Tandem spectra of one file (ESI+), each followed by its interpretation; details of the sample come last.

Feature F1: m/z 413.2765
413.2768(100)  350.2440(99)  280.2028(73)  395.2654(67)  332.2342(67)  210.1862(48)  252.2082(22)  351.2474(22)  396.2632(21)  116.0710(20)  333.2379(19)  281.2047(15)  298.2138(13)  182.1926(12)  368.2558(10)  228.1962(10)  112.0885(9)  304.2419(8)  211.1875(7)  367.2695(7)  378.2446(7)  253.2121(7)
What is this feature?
C20H37N4O5+; most likely C20H36N4O5 as [M+H]+. No structure assigned. Observed at 4.3 min.
Peaks: 116.0710 = C5H10NO2+; 210.1862 = C13H24NO+; 228.1962 = C13H26NO2+; 252.2082 = C14H26N3O+; 280.2028 = C15H26N3O2+; 298.2138 = C15H28N3O3+; 332.2342 = C19H30N3O2+ loss of CH7NO3; 350.2440 = C19H32N3O3+ loss of CH5NO2; 367.2695 = C19H35N4O3+ loss of CH2O2; 368.2558 = C19H34N3O4+ loss of CH3NO; 395.2654 = C20H35N4O4+ loss of H2O; 413.2768 = precursor

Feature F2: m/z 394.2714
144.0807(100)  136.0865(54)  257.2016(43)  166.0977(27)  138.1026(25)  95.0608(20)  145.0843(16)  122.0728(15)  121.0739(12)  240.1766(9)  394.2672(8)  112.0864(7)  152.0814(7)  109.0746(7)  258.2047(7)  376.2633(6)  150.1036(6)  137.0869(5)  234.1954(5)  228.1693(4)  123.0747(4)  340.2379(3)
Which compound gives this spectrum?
Low-mass fragments fit 166.0977 C8H12N3O+, 152.0814 C7H10N3O+, 138.1026 C7H12N3+, 136.0865 C7H10N3+, 112.0864 C5H10N3+, 95.0608 C5H7N2+. Tentative formulas, best first: C21H36N3O4+, score 0.32. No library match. Observed at 4.2 min.

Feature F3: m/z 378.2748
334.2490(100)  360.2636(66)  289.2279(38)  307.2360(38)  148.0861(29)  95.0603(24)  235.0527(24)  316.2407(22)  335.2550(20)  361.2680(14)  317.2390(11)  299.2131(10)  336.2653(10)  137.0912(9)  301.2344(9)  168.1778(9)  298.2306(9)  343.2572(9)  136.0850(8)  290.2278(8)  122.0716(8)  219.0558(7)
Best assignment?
Precursor loses H2O to 360.2636. Low-mass fragments fit 122.0716 C6H8N3+, 95.0603 C5H7N2+. Tentative formulas, best first: C21H36N3O3+, score 0.49. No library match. Observed at 4.2 min.

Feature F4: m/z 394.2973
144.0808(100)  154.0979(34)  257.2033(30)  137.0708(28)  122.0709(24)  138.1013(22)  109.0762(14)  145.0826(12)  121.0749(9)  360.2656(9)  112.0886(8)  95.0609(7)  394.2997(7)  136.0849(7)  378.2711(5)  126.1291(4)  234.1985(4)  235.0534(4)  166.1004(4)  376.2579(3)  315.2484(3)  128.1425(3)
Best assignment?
Low-mass fragments fit 154.0979 C7H12N3O+, 122.0709 C6H8N3+, 109.0762 C6H9N2+, 95.0609 C5H7N2+. Formula: undetermined. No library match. Observed at 4.3 min.

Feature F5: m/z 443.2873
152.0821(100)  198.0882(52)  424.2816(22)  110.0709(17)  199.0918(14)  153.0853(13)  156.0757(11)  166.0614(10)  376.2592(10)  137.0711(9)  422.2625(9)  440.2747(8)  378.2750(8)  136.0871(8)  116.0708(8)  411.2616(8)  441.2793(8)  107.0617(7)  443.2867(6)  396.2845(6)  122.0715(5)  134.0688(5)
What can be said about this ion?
Low-mass fragments fit 152.0821 C7H10N3O+, 137.0711 C7H9N2O+, 136.0871 C7H10N3+, 122.0715 C6H8N3+, 116.0708 C5H10NO2+, 110.0709 C5H8N3+. Formula: undetermined. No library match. Observed at 4.4 min.

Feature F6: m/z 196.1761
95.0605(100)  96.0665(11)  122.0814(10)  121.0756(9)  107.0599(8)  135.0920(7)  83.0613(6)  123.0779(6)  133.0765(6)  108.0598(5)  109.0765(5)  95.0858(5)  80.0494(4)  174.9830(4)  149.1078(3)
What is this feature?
Formula: undetermined. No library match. Observed at 4.4 min.

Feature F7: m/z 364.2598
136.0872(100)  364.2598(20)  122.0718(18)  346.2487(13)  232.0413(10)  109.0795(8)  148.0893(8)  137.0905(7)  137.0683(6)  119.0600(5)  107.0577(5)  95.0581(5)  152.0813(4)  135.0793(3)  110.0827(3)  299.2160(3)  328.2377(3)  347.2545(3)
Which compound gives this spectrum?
Best ion formula, uncertain: C20H34N3O3+. Observed at 4.3 min.
Peaks: 119.0600 = C7H7N2+; 122.0718 = C6H8N3+; 136.0872 = C7H10N3+; 346.2487 = C20H32N3O2+ loss of H2O; 364.2598 = precursor

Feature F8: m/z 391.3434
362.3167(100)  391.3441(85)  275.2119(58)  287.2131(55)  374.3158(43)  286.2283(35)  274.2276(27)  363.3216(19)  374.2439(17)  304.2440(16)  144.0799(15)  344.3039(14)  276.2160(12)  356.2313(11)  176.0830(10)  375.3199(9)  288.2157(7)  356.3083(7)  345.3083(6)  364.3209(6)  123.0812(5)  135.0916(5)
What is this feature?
Best ion formula, uncertain: C23H43N4O+. Observed at 4.5 min.
Peaks: 123.0812 = C8H11O+; 135.0916 = C8H11N2+; 176.0830 = C9H10N3O+; 274.2276 = C17H28N3+; 275.2119 = C17H27N2O+; 356.3083 = C23H38N3+ loss of H2O + NH3; 362.3167 = C22H40N3O+ loss of CH3N; 374.3158 = C23H40N3O+ loss of NH3; 391.3441 = precursor

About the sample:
Instrument: maXis
Run type: standard
Material: synthetic N-acyl amide mixture from C22:2 fatty acid
Method: LC-MS/MS positive mode, maXis Q-ToF
Dataset: Synthetic mixtures of acyl amides
Tags: acyl amides, lipid
